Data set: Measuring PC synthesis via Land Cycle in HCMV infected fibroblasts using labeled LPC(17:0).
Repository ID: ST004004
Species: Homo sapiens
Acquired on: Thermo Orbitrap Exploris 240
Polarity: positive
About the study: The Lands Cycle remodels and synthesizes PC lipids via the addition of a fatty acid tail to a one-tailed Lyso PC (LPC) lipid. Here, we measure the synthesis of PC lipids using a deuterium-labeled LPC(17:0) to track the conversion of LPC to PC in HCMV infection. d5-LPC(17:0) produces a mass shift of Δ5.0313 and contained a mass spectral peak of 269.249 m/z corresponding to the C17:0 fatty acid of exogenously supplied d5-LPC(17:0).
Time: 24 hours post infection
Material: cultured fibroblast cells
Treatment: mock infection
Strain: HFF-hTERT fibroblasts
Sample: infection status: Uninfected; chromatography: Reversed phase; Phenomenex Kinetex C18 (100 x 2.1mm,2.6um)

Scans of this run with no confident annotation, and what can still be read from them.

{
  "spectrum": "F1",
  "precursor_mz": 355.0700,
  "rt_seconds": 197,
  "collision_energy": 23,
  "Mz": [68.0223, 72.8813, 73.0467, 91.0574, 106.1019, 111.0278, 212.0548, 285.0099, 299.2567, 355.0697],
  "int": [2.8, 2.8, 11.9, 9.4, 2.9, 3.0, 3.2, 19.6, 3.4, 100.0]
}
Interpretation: Likely siloxane background ion. (p = 0.95)

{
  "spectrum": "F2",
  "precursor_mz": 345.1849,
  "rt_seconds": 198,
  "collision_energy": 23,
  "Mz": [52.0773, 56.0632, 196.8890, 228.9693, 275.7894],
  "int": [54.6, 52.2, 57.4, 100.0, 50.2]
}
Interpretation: Ion formula probably C24H25O2+. A better scan would help confirm this. Some main peaks are unassigned, so the spectrum may be mixed.

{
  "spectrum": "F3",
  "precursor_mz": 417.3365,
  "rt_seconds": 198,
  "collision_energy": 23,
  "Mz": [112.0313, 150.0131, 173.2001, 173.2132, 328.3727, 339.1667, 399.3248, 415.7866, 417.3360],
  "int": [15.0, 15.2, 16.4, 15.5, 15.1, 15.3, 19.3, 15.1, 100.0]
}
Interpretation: Ion formula C27H45O3+; adduct and structure open. A better scan would help confirm this.

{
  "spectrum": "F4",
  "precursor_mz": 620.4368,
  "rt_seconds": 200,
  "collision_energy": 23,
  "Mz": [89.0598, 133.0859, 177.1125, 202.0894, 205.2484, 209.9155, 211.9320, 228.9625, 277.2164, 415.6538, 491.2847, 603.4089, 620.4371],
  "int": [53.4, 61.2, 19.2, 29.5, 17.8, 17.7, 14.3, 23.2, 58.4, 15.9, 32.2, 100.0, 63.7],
  "label": ["C4H9O2+", "C6H13O3+", "C8H17O4+", "", "", "", "", "", "C18H29O2+", "", "C24H43O10+", "C32H59O10+", "C32H62NO10+ precursor"]
}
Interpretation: [M+NH4]+ of C32H58O10; best candidate, uncertain: Igepal CA, CC(C)(C)CC(C)(C)c1ccc(OCCOCCOCCOCCOCCOCCOCCOCCOCCO)cc1. Likely class: Benzene and substituted derivatives. (p = 0.67).
Structure candidates for C32H58O10 [M+NH4]+, most likely first: Igepal CA, CC(C)(C)CC(C)(C)c1ccc(OCCOCCOCCOCCOCCOCCOCCOCCOCCO)cc1: 0.67; CCCCCCCCc1ccc(OCCOCCOCCOCCOCCOCCOCCOCCOCCO)cc1: 0.06; something else: 0.27

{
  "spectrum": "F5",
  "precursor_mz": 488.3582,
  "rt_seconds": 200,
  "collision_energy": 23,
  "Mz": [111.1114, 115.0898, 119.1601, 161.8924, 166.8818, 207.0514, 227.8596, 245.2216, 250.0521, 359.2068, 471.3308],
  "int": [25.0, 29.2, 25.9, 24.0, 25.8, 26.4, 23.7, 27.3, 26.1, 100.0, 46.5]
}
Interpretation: Ion formula probably C26H50NO7+. A better scan would help confirm this.

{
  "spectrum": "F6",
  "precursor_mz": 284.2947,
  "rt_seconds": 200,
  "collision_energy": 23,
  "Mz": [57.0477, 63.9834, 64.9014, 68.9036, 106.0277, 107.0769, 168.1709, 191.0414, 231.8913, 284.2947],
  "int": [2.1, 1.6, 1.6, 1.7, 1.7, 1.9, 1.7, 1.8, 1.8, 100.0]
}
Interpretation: Ion formula probably C18H38NO+.

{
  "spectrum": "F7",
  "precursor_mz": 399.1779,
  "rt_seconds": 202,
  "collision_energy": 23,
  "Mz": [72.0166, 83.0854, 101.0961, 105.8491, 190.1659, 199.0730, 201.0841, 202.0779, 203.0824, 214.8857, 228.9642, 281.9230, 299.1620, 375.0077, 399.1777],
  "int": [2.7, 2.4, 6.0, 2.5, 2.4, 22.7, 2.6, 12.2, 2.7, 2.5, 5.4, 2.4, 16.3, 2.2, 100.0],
  "label": ["", "C6H11+", "C6H13O+", "", "", "C11H12NaO2+", "", "C16H10+•", "", "", "", "", "C17H24NaO3+", "", "C21H28NaO6+ precursor"]
}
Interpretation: Ion formula probably C21H28NaO6+. A better scan would help confirm this. (p = 0.84) The spectrum may be mixed.

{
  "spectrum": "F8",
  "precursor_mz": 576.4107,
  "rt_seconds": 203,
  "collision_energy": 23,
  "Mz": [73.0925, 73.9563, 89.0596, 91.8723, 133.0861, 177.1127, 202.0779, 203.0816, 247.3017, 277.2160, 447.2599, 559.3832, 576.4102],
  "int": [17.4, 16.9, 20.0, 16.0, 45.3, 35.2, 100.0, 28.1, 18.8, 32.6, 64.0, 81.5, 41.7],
  "label": ["", "", "C4H9O2+", "", "C6H13O3+", "C8H17O4+", "C16H10+•", "", "", "C18H29O2+", "C22H39O9+", "C30H55O9+", "C30H58NO9+ precursor"]
}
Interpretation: [M+NH4]+ of C30H54O9; best candidate, uncertain: Anapoe-X-114, CC(C)(C)CC(C)(C)c1ccc(OCCOCCOCCOCCOCCOCCOCCOCCO)cc1. (p = 0.68).
Structure candidates for C30H54O9 [M+NH4]+, most likely first: Anapoe-X-114, CC(C)(C)CC(C)(C)c1ccc(OCCOCCOCCOCCOCCOCCOCCOCCO)cc1: 0.68; CCCCCCCCc1ccc(OCCOCCOCCOCCOCCOCCOCCOCCO)cc1: 0.05; something else: 0.27

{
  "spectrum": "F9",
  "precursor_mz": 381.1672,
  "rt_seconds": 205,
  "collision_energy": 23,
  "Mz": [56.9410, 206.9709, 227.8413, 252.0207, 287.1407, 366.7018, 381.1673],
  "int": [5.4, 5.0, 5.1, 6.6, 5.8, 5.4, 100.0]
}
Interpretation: Ion formula probably C21H26NaO5+. This ion alone may not settle the call.

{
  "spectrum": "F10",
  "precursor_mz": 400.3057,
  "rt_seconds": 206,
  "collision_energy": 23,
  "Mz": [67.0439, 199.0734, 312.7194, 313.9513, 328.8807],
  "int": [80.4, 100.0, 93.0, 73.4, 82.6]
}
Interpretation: Ion formula probably C22H42NO5+. The spectrum may be mixed.

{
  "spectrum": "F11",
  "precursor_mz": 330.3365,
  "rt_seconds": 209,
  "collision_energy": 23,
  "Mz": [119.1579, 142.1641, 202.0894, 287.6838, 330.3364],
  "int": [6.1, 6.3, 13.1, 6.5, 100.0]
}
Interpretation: Ion formula probably C20H44NO2+.

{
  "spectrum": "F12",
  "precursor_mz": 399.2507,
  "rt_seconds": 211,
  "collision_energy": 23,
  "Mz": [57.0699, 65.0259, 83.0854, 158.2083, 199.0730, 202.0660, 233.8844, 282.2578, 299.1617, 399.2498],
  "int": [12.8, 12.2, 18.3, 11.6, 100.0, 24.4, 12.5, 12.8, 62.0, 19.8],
  "label": ["C4H9+", "", "C6H11+", "", "C6H16O5P+", "", "", "", "C12H28O6P+", "C18H40O7P+ precursor"]
}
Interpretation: [M+H]+ of C18H39O7P; best candidate, uncertain: Tri(butoxyethyl)phosphate, CCCCOCCOP(=O)(OCCOCCCC)OCCOCCCC. Likely class: Organic phosphoric acids and derivatives. (p = 0.61).
Structure candidates for C18H39O7P [M+H]+, most likely first: Tri(butoxyethyl)phosphate, CCCCOCCOP(=O)(OCCOCCCC)OCCOCCCC: 0.72; tris[1-(2-methylpropoxy)ethyl] phosphate, CC(C)COC(C)OP(=O)(OC(C)OCC(C)C)OC(C)OCC(C)C: 0.08; something else: 0.20

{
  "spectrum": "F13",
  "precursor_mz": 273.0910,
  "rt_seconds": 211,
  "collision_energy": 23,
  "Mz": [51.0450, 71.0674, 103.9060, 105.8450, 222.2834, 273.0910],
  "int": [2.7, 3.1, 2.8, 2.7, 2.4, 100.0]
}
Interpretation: Ion formula probably C19H13O2+. A better scan would help confirm this.

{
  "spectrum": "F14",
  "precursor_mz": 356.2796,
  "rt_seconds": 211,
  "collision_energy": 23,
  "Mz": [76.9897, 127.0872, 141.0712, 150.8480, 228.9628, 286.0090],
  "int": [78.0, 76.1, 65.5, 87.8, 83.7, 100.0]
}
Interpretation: Ion formula probably C20H38NO4+. A better scan would help confirm this.

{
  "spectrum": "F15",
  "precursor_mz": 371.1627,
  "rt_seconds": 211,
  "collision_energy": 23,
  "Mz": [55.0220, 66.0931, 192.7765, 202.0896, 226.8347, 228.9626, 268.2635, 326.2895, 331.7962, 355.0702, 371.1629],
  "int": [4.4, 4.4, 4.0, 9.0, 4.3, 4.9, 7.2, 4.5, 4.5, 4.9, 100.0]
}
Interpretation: Likely siloxane background ion. A better scan would help confirm this. (p = 0.93)

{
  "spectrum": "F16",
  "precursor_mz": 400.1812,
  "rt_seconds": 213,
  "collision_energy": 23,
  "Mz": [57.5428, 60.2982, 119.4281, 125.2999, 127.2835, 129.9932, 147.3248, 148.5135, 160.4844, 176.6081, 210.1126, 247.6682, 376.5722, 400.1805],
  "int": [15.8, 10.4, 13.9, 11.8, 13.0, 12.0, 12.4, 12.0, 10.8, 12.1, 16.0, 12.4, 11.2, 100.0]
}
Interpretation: Ion formula probably C21H28NaO6+. What was isolated is the M+1 isotope of that ion. The spectrum may be mixed.

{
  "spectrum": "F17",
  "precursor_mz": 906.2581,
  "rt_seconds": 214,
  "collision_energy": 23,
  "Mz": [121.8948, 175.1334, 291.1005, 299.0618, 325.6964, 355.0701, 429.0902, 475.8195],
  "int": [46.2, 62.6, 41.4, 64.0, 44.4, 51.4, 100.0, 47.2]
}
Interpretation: Likely siloxane background ion. A better scan would help confirm this. (p = 0.93)

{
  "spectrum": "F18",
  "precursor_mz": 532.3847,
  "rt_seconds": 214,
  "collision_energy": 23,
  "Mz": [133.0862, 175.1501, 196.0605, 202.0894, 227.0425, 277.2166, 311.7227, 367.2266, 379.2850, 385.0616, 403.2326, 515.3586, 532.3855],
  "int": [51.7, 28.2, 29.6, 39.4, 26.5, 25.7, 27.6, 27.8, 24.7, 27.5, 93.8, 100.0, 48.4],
  "label": ["", "", "C9H10NO4+", "", "", "C18H29O2+", "", "", "", "", "C20H35O8+", "C28H51O8+", "C28H54NO8+ precursor"]
}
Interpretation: Ion formula C28H54NO8+; adduct and structure open. Likely class: Benzene and substituted derivatives. A better scan would help confirm this. (p = 0.97)

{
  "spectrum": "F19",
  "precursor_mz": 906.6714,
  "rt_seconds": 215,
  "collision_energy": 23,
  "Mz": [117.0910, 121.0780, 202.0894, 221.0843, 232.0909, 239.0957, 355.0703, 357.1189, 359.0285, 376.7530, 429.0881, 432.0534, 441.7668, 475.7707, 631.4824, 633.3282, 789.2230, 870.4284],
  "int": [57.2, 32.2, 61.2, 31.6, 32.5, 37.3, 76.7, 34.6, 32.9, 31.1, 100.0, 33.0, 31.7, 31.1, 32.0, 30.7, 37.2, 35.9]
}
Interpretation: Ion formula probably C45H96NO16+. The call may need more than this one scan. The spectrum may be mixed.

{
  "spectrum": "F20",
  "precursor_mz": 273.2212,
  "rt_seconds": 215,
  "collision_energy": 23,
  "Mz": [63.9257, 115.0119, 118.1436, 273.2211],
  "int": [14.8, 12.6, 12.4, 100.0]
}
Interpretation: Ion formula probably C19H29O+. The spectrum may be mixed.

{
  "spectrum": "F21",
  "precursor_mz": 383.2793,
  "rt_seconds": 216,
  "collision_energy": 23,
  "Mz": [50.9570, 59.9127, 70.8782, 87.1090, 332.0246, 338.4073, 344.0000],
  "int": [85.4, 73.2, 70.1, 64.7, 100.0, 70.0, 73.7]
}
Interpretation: Ion formula probably C22H39O5+. A better scan would help confirm this. Some main peaks are unassigned, so the spectrum may be mixed.

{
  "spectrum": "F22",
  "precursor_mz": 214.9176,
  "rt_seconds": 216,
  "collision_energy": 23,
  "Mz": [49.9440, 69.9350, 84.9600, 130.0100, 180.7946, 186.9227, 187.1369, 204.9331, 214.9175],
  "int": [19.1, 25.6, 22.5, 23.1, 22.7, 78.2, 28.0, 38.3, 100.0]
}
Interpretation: Likely inorganic or metal-containing ion. (p = 0.65)

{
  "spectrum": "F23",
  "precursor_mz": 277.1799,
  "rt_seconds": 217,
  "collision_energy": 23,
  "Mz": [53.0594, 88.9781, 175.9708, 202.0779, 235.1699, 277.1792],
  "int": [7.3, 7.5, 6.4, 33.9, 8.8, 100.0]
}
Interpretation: Ion formula probably C17H25O3+. A better scan would help confirm this.

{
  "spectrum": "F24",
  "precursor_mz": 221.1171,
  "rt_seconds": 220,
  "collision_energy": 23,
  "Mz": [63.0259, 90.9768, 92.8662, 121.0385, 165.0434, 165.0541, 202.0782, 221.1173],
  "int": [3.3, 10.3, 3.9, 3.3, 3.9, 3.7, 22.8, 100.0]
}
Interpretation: Ion formula probably C13H17O3+. Possibly formed in the source.

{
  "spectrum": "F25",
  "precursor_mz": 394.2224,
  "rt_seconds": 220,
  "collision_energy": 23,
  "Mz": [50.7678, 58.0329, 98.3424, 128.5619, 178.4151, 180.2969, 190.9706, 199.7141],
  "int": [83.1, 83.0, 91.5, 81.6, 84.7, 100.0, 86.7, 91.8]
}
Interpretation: Ion formula probably C21H32NO6+. This ion alone may not settle the call. Some main peaks are unassigned, so the spectrum may be mixed.
